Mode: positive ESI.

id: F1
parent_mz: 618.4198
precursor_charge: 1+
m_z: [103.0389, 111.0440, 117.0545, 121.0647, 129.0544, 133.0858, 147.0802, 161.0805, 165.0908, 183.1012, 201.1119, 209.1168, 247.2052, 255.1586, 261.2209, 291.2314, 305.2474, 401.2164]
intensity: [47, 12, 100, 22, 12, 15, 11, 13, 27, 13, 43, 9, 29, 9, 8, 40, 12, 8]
label: ["C4H7O3+", "C6H7O2+", "C5H9O3+", "C8H9O+", "C6H9O3+", "C6H13O3+", "C10H11O+", "C7H13O4+", "C10H13O2+", "C10H15O3+", "C10H17O4+", "C12H17O3+", "C17H27O+", "C14H23O4+", "C18H29O+", "C19H31O2+", "C20H33O2+", "C20H33O8+"]
ID: Tentatively CCCCCCCCCc1ccc(OCCOCCOCCOCCOCCOCCOCCOCC(=O)OC)cc1 or a related isomer (C32H56O10, [M+NH4]+). RT = 1038 s.
Chance of each structure for C32H56O10 [M+NH4]+: CCCCCCCCCc1ccc(OCCOCCOCCOCCOCCOCCOCCOCC(=O)OC)cc1, p=35% | CCCCCCCCCc1ccc(OCCOCCOCCOCCOCCOCCOCCOCCC(=O)O)cc1, p=23% | not listed, p=42%

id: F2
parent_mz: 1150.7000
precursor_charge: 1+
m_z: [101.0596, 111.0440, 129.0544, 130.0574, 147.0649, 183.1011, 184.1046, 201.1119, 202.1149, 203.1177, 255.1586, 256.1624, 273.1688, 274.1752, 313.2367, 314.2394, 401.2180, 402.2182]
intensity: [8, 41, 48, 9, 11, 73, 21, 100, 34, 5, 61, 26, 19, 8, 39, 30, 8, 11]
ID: Small ions: 129.0544 C6H9O3+, 111.0440 C6H7O2+, 101.0596 C5H9O2+. Formula: undetermined. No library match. RT = 1061 s

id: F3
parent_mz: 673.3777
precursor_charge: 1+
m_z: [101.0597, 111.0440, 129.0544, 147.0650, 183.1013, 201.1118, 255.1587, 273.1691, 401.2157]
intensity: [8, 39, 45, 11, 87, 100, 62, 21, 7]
label: ["C5H9O2+", "C6H7O2+", "C6H9O3+", "C6H11O4+", "C10H15O3+", "C10H17O4+", "C14H23O4+", "C14H25O5+", "C20H33O8+"]
ID: C34H57O13+; most likely C34H56O13 as [M+H]+. No structure assigned. RT = 1025 s

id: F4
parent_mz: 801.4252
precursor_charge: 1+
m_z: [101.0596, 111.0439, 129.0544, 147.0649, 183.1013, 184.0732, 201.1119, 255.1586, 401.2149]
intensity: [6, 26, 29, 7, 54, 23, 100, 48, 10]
label: ["C5H9O2+", "C6H7O2+", "C6H9O3+", "C6H11O4+", "C10H15O3+", "C9H12O4+•", "C10H17O4+", "C14H23O4+", "C20H33O8+"]
ID: Tentative composition C40H65O16+. RT = 1069 s.
Chance of each structure: (AA-BD)2 cylic, O=C1CCCCC(=O)OCCCCOC(=O)CCCCC(=O)OCCCCO1 as [2M+H]+, p=17% | O=C1CCCCC(=O)OCCCCOC(=O)CCCCC(=O)OCCCCOC(=O)CCCCC(=O)OCCCCOC(=O)CCCCC(=O)OCCCCO1 as [M+H]+, p=11% | CC1COC(=O)CCCCC(=O)OCC(C)COC(=O)CCCCC(=O)OC1 as [2M+H]+ (in silico), p=3% | CC1OC(=O)CCCCC(=O)OC(C)C(C)OC(=O)CCCCC(=O)OC1C as [2M+H]+ (in silico), p=3% | not listed, p=66%

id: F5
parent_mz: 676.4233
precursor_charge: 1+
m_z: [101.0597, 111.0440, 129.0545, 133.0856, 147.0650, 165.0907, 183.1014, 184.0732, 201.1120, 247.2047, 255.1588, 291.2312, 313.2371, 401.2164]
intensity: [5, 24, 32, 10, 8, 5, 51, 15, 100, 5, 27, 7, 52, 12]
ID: Small ions: 133.0856 C6H13O3+, 129.0545 C6H9O3+, 111.0440 C6H7O2+. Ranked ion formulas (unconfirmed): C34H62NO12+, score 0.23. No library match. RT = 1034 s

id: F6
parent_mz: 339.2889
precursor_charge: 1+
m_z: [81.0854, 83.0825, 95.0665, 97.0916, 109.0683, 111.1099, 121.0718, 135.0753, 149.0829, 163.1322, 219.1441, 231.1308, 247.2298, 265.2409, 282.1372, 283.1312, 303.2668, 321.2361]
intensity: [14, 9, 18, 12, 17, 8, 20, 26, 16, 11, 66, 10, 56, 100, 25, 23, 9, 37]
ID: Ion formula C21H39O3+; adduct and structure open. A better scan would help confirm this. Much of the strong signal is not assigned to this ion. RT = 1088 s

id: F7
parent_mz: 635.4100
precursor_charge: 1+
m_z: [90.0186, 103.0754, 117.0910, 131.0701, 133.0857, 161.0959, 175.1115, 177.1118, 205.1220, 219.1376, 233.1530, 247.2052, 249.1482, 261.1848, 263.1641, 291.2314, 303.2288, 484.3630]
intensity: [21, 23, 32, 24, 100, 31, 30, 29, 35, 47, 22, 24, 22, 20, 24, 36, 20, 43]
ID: Small ions: 133.0857 C6H13O3+, 131.0701 C6H11O3+, 117.0910 C6H13O2+, 103.0754 C5H11O2+. Ranked ion formulas (unconfirmed): C31H59N2O11+, score 0.34. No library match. RT = 1028 s

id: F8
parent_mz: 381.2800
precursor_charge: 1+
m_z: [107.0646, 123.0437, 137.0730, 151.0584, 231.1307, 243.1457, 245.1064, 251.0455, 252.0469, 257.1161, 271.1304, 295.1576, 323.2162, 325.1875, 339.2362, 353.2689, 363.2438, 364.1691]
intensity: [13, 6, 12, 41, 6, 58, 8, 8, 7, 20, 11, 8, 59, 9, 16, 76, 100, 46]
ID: Tentative composition C26H37O2+. A better scan would help confirm this. Much of the strong signal is not assigned to this ion. RT = 1102 s

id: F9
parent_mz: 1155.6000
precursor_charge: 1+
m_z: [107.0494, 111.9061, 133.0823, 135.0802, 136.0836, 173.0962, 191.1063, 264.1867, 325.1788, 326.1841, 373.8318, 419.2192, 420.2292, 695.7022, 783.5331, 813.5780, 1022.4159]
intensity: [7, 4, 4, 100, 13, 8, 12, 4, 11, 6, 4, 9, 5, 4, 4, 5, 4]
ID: Small ions: 135.0802 C9H11O+, 107.0494 C7H7O+. Formula: undetermined. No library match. RT = 1125 s

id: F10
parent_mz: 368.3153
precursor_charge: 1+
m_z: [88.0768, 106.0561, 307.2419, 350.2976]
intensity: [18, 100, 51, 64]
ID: Ion formula C22H42NO3+; adduct and structure open. A better scan would help confirm this. Much of the strong signal is not assigned to this ion. RT = 1094 s

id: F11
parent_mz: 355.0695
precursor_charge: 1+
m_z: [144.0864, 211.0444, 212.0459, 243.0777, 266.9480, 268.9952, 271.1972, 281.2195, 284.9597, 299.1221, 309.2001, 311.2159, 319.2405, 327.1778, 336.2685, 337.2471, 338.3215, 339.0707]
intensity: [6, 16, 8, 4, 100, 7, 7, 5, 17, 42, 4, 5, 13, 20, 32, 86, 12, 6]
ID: Likely siloxane background ion. A better scan would help confirm this. RT = 1096 s

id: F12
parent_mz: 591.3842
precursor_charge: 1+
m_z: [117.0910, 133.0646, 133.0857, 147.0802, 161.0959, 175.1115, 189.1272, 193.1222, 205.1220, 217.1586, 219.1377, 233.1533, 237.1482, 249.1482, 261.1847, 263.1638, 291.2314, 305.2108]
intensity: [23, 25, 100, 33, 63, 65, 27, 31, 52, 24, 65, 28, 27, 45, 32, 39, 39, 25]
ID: Small ions: 133.0857 C6H13O3+, 117.0910 C6H13O2+. Ranked ion formulas (unconfirmed): C29H55N2O10+, score 0.48. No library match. RT = 1051 s

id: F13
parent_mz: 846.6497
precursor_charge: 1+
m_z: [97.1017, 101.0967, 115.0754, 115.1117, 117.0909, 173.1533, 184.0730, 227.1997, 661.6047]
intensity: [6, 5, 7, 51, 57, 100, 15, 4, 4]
label: ["C7H13+", "C6H13O+", "C6H11O2+", "C7H15O+", "C6H13O2+", "C10H21O2+", "C9H12O4+•", "C14H27O2+", null]
ID: C43H92NO14+; most likely C43H88O14 as [M+NH4]+. No structure assigned. Class: Organooxygen compounds. RT = 1080 s.
Chance of each structure for C43H88O14 [M+NH4]+: CCCCOCC(C)OCC(C)OCC(C)OCC(C)OCC(C)OCC(C)OCC(C)OCC(C)OCC(C)OCC(C)OCC(C)OCC(C)OCC(C)O (in silico), p=17% | CCCCOC(C)COC(C)COC(C)COC(C)COC(C)COC(C)COC(C)COC(C)COC(C)COC(C)COC(C)COC(C)COC(C)CO, p=9% | not listed, p=74%

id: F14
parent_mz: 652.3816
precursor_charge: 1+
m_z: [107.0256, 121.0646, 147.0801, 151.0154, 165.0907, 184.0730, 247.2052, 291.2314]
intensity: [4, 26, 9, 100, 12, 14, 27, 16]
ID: Ranked ion formulas (unconfirmed): C31H59NO11P+, score 0.58. Under C31H59NO11P+: peaks explained: 291.2314 C19H31O2+, 247.2052 C17H27O+, 184.0730 C5H15NO4P+, 165.0907 C10H13O2+, 151.0154 C4H8O4P+, 147.0801 C10H11O+, 121.0646 C8H9O+. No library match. RT = 1022 s

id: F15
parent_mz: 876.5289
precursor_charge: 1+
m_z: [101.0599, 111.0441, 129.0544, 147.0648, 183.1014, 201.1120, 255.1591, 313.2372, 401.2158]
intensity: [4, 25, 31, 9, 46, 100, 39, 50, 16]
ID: Small ions: 129.0544 C6H9O3+, 111.0441 C6H7O2+. Formula: undetermined. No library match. RT = 1067 s

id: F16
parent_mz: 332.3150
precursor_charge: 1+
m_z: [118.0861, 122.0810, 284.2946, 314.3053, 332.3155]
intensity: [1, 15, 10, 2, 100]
label: ["C5H12NO2+", "C4H12NO3+", "C18H38NO+ loss of CH4O2", "C19H40NO2+ loss of H2O", "C19H42NO3+ precursor"]
ID: Tentative composition C19H42NO3+. RT = 1035 s

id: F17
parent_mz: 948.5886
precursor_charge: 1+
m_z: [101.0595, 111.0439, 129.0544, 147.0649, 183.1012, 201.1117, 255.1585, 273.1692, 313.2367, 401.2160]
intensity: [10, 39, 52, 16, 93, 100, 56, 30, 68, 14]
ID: Small ions: 129.0544 C6H9O3+, 111.0439 C6H7O2+, 101.0595 C5H9O2+. Formula: undetermined. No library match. RT = 1018 s

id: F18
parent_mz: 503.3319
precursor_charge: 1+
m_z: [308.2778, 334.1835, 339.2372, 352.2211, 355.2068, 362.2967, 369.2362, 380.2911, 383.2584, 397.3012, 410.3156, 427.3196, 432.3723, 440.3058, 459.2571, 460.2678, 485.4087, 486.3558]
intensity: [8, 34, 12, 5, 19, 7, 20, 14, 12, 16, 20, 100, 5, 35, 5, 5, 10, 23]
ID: Tentative composition C28H48NaO6+. A better scan would help confirm this. RT = 1116 s

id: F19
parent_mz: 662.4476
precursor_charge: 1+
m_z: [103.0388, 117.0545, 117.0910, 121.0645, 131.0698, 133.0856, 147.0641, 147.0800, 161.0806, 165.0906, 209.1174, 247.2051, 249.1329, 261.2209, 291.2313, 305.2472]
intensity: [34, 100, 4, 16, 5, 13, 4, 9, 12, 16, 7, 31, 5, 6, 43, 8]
label: ["C4H7O3+", "C5H9O3+", "C6H13O2+", "C8H9O+", "C6H11O3+", "C6H13O3+", "C6H11O4+", "C10H11O+", "C7H13O4+", "C10H13O2+", "C12H17O3+", "C17H27O+", "C11H21O6+", "C18H29O+", "C19H31O2+", "C20H33O2+"]
ID: Tentatively CCCCCCCCCc1ccc(OCCOCCOCCOCCOCCOCCOCCOCCOCC(=O)OC)cc1 or a related isomer (C34H60O11, [M+NH4]+). RT = 1013 s.
Chance of each structure for C34H60O11 [M+NH4]+: CCCCCCCCCc1ccc(OCCOCCOCCOCCOCCOCCOCCOCCOCC(=O)OC)cc1, p=41% | CCCCCCCCCc1ccc(OCCOCCOCCOCCOCCOCCOCCOCCOCCC(=O)O)cc1, p=17% | not listed, p=42%

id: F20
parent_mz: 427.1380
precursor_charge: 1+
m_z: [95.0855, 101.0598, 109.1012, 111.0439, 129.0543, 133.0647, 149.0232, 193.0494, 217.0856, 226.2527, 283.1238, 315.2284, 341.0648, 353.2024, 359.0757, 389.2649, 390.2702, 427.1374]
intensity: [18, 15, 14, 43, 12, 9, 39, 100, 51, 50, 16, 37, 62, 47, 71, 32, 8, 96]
label: ["C7H11+", "C5H9O2+", "C8H13+", "C6H7O2+", "C6H9O3+", "C9H9O+", "C8H5O3+", "C10H9O4+", "C13H13O3+", null, null, null, "C18H13O7+ loss of C5H10O", null, "C18H15O8+ loss of C5H8", null, null, "C23H23O8+ precursor"]
ID: Tentative composition C23H23O8+. RT = 1059 s.
Chance of each structure for C23H22O8 [M+H]+: C=C(C)CCOc1cc(O)c2c(=O)c(OC)c(-c3ccc4c(c3)OCO4)oc2c1OC, p=22% | not listed, p=78%

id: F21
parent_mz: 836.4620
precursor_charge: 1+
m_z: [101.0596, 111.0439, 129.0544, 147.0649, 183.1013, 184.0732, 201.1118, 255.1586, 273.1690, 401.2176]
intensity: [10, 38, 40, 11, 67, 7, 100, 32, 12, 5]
label: ["C5H9O2+", "C6H7O2+", "C6H9O3+", "C6H11O4+", "C10H15O3+", null, "C10H17O4+", "C14H23O4+", "C14H25O5+", "C20H33O8+"]
ID: C40H70NO17+; most likely C40H66O17 as [M+NH4]+. No structure assigned. RT = 1063 s.
Chance of each structure for C40H66O17 [M+NH4]+: O=C(O)CCCCC(=O)OCCCCOC(=O)CCCCC(=O)OCCCCOC(=O)CCCCC(=O)OCCCCOC(=O)CCCCC(=O)OCCCCO (in silico), p=20% | not listed, p=80%

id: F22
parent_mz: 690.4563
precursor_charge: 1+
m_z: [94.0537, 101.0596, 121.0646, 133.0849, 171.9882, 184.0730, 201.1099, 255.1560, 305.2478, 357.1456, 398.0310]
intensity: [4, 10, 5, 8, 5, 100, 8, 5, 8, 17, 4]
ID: Small ions: 121.0646 C8H9O+, 101.0596 C5H9O2+. Formula: undetermined. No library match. RT = 1023 s

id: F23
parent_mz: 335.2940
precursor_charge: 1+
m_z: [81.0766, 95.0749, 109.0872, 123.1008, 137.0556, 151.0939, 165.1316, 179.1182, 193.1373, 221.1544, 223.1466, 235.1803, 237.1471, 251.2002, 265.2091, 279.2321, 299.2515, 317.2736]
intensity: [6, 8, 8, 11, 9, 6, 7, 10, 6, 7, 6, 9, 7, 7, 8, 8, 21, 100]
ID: Ion formula C22H39O2+; adduct and structure open. A better scan would help confirm this. Much of the strong signal is not assigned to this ion. RT = 1125 s

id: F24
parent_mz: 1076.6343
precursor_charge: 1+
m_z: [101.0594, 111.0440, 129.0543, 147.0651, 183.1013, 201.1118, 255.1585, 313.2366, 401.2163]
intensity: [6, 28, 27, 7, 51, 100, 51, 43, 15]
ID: Small ions: 147.0651 C6H11O4+, 129.0543 C6H9O3+, 111.0440 C6H7O2+, 101.0594 C5H9O2+. Formula: undetermined. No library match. RT = 1100 s

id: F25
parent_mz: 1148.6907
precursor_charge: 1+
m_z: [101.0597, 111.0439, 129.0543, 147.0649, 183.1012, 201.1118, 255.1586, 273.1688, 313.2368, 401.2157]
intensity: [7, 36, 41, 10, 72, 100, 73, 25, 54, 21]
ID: Small ions: 129.0543 C6H9O3+, 111.0439 C6H7O2+, 101.0597 C5H9O2+. Formula: undetermined. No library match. RT = 1067 s

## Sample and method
Organism or sample type: Homo sapiens
Instrument: LTQ Orbitrap Velos
Preparation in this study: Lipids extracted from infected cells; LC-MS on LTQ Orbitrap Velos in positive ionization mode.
Dose: MOI 5
Strain: 2B4
Method: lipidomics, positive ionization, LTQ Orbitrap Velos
Time: 48 h post-infection
Treatment: icSARS-CoV infection
Material: cells
Title: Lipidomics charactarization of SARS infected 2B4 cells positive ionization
